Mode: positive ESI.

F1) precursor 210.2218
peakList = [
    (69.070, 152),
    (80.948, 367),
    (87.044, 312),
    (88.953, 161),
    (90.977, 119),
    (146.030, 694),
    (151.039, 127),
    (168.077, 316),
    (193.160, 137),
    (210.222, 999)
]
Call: Tentative composition C14H28N+. Much of the strong signal is not assigned to this ion. Observed at 3.8 min.

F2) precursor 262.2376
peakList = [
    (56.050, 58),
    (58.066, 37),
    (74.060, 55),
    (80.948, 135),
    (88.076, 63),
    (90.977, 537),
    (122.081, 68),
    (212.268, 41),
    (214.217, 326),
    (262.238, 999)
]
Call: The ion is C14H32NO3+. Observed at 3.8 min.

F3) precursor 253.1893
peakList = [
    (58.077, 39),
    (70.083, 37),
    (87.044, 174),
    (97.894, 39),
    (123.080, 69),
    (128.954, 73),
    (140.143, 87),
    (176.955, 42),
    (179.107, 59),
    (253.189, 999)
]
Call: Not annotated. Observed at 3.8 min.

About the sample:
Organism: Homo sapiens
MS platform: Q Exactive
Preparation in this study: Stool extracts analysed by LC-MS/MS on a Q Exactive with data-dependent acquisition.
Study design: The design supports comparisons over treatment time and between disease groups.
Clinical group: inflammatory bowel disease
Material: feces
Time: week 4
Project: Untargeted Metabolomics Samples UCSD
